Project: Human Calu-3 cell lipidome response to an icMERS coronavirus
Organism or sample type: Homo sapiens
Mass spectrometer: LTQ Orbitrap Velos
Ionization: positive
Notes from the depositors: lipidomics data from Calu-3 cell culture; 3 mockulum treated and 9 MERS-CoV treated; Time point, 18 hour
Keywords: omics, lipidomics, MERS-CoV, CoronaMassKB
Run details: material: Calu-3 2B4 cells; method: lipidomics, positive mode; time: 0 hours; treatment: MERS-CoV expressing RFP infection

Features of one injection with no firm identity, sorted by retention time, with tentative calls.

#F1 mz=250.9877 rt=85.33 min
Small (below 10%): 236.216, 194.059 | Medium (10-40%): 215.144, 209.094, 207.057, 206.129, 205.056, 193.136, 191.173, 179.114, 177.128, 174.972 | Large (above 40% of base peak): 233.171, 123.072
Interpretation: Likely inorganic or metal-containing ion. A better scan would help confirm this. (p = 0.78)

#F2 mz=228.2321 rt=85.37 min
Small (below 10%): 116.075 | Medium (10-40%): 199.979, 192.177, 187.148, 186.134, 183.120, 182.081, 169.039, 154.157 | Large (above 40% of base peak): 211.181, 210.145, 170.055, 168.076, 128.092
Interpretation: Best ion formula, uncertain: C14H30NO+. A better scan would help confirm this. Some main peaks are unassigned, so the spectrum may be mixed.

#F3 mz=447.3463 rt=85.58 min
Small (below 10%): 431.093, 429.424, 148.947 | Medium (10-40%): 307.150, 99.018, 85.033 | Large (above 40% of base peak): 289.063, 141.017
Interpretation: Best ion formula, uncertain: C28H47O4+. A better scan would help confirm this. Some main peaks are unassigned, so the spectrum may be mixed.

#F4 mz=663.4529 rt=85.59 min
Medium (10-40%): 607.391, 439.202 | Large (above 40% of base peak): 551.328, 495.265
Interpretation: Tentatively Tris(2,4-di-tert-butylphenyl)phosphate, CC(C)(C)c1ccc(OP(=O)(Oc2ccc(C(C)(C)C)cc2C(C)(C)C)Oc2ccc(C(C)(C)C)cc2C(C)(C)C)c(C(C)(C)C)c1 (C42H63O4P, [M+H]+). (p = 0.54).
Chance of each structure for C42H63O4P [M+H]+: Tris(2,4-di-tert-butylphenyl)phosphate, CC(C)(C)c1ccc(OP(=O)(Oc2ccc(C(C)(C)C)cc2C(C)(C)C)Oc2ccc(C(C)(C)C)cc2C(C)(C)C)c(C(C)(C)C)c1 (0.54) | tris(3,5-ditert-butylphenyl) phosphate, CC(C)(C)c1cc(OP(=O)(Oc2cc(C(C)(C)C)cc(C(C)(C)C)c2)Oc2cc(C(C)(C)C)cc(C(C)(C)C)c2)cc(C(C)(C)C)c1 (0.04) | not listed (0.42)
Peak assignments: m/z 607.391 C38H56O4P+ loss of C4H8 | m/z 551.328 C34H48O4P+ loss of C8H16 | m/z 495.265 C30H40O4P+ loss of C12H24 | m/z 439.202 C26H32O4P+

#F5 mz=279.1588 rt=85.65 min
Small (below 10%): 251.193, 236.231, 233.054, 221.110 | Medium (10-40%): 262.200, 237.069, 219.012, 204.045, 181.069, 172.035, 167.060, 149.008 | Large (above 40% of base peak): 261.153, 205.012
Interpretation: Best ion formula, uncertain: C16H23O4+. Some main peaks are unassigned, so the spectrum may be mixed.

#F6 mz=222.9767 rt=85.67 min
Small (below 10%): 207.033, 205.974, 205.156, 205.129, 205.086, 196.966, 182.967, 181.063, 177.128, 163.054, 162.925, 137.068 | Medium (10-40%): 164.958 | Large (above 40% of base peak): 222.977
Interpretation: Likely inorganic or metal-containing ion. (p = 0.80)

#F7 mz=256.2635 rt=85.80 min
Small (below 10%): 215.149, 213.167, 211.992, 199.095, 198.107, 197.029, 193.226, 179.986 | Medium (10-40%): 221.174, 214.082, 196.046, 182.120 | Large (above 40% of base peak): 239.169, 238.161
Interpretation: Best ion formula, uncertain: C16H34NO+. A better scan would help confirm this.

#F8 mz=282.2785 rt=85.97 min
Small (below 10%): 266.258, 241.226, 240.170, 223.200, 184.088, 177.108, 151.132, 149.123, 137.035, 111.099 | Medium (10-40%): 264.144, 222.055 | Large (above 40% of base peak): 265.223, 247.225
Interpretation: Best ion formula, uncertain: C18H36NO+. Some main peaks are unassigned, so the spectrum may be mixed.

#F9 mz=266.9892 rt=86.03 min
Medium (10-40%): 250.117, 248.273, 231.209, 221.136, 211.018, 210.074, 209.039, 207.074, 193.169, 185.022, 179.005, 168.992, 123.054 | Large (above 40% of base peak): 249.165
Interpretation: Likely inorganic or metal-containing ion. A better scan would help confirm this. (p = 0.78)

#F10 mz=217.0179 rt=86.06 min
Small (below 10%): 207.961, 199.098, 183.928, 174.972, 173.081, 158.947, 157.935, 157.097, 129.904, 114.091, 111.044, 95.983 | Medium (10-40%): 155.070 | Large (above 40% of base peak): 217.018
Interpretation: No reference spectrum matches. No formula scored well. Small ions: 111.044 C6H7O2+.

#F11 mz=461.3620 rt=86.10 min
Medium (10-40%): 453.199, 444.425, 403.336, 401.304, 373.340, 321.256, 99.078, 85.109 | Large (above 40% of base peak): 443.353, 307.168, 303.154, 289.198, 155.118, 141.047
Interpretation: Best ion formula, uncertain: C29H49O4+. Some main peaks are unassigned, so the spectrum may be mixed.

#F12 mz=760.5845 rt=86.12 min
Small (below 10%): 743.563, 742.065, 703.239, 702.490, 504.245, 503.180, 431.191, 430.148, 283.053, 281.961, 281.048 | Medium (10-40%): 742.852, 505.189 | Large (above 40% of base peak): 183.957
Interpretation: The ion is C42H83NO8P+. A better scan would help confirm this.

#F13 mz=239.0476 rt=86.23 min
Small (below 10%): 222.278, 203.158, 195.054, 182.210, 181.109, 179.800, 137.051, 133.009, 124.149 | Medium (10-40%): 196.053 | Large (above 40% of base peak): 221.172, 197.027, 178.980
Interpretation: Likely inorganic or metal-containing ion. A better scan would help confirm this. (p = 0.78)

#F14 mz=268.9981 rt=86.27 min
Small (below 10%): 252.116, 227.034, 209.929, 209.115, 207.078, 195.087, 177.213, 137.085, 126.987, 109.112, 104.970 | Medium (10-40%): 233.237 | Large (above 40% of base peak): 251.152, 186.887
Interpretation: Probably not a sample metabolite as such: salt cluster ion, C6H9O6Na4+. A better scan would help confirm this. (p = 0.95)

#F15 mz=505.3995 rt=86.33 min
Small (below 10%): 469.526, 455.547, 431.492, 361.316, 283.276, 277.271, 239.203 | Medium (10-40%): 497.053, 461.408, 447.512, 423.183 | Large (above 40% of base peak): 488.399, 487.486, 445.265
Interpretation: Best ion formula, uncertain: C30H53N2O4+. A better scan would help confirm this.

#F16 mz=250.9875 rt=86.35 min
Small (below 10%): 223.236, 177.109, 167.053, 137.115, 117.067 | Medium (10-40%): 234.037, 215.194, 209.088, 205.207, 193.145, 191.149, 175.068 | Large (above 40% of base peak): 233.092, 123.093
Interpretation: Likely inorganic or metal-containing ion. A better scan would help confirm this. (p = 0.78)

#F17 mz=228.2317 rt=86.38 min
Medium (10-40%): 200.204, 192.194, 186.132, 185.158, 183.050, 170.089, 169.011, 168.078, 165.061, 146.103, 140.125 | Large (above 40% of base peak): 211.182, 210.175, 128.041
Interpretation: Best ion formula, uncertain: C14H30NO+. A better scan would help confirm this. Some main peaks are unassigned, so the spectrum may be mixed.

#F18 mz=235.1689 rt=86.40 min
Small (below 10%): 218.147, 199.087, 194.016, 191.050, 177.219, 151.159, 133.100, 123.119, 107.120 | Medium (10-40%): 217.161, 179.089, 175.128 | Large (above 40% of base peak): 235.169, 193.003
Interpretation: Best ion formula, uncertain: C15H23O2+. A better scan would help confirm this. Some main peaks are unassigned, so the spectrum may be mixed.

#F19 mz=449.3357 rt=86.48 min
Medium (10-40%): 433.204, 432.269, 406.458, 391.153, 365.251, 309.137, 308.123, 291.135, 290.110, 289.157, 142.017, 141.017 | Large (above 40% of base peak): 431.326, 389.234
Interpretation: Best ion formula, uncertain: C26H45N2O4+. A better scan would help confirm this.

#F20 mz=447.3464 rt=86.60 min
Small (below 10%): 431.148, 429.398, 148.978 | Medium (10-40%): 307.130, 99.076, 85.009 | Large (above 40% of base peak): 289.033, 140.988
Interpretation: Best ion formula, uncertain: C28H47O4+. A better scan would help confirm this. Some main peaks are unassigned, so the spectrum may be mixed.

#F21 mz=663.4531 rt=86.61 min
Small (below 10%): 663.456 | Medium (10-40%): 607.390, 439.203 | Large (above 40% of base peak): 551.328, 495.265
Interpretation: Tentatively Tris(2,4-di-tert-butylphenyl)phosphate, CC(C)(C)c1ccc(OP(=O)(Oc2ccc(C(C)(C)C)cc2C(C)(C)C)Oc2ccc(C(C)(C)C)cc2C(C)(C)C)c(C(C)(C)C)c1 (C42H63O4P, [M+H]+). (p = 0.54).
Chance of each structure for C42H63O4P [M+H]+: Tris(2,4-di-tert-butylphenyl)phosphate, CC(C)(C)c1ccc(OP(=O)(Oc2ccc(C(C)(C)C)cc2C(C)(C)C)Oc2ccc(C(C)(C)C)cc2C(C)(C)C)c(C(C)(C)C)c1 (0.54) | tris(3,5-ditert-butylphenyl) phosphate, CC(C)(C)c1cc(OP(=O)(Oc2cc(C(C)(C)C)cc(C(C)(C)C)c2)Oc2cc(C(C)(C)C)cc(C(C)(C)C)c2)cc(C(C)(C)C)c1 (0.04) | not listed (0.42)
Peak assignments: m/z 663.456 C42H64O4P+ precursor | m/z 607.390 C38H56O4P+ loss of C4H8 | m/z 551.328 C34H48O4P+ loss of C8H16 | m/z 495.265 C30H40O4P+ loss of C12H24 | m/z 439.203 C26H32O4P+

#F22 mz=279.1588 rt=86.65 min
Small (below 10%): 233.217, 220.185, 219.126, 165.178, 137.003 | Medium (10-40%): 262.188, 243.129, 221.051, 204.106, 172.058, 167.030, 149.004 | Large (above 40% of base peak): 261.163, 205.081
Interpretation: Best ion formula, uncertain: C16H23O4+. Some main peaks are unassigned, so the spectrum may be mixed.

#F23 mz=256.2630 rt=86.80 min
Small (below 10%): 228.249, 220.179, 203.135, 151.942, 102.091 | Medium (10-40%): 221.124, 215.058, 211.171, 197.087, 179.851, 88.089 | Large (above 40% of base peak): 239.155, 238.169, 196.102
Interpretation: Best ion formula, uncertain: C16H34NO+.

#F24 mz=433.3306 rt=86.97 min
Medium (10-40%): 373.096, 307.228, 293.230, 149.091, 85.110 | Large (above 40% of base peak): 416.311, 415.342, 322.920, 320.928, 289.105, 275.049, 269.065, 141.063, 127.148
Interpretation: Best ion formula, uncertain: C27H45O4+. Some main peaks are unassigned, so the spectrum may be mixed.

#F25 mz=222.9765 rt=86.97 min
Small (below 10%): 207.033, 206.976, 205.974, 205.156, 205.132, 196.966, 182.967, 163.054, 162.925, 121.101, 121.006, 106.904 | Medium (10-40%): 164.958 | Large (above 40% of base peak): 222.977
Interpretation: Likely inorganic or metal-containing ion. (p = 0.80)

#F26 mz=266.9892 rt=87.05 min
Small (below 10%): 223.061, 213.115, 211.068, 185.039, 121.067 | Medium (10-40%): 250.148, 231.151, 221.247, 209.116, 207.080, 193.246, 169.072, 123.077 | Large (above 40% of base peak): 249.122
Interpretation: Likely inorganic or metal-containing ion. A better scan would help confirm this. (p = 0.78)

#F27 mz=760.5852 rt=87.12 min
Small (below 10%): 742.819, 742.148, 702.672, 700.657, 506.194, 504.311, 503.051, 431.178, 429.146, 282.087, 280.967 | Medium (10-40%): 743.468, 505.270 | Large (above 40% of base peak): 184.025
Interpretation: Best ion formula, uncertain: C42H83NO8P+. A better scan would help confirm this.

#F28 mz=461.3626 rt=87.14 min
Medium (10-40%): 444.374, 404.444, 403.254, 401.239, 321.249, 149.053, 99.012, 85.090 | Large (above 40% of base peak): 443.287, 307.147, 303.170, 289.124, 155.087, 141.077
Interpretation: Best ion formula, uncertain: C29H49O4+. A better scan would help confirm this. Some main peaks are unassigned, so the spectrum may be mixed.

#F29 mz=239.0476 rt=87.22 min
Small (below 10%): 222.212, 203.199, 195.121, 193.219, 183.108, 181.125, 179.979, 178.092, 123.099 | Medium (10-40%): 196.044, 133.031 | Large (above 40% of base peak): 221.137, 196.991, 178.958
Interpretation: Likely inorganic or metal-containing ion. A better scan would help confirm this. (p = 0.78)
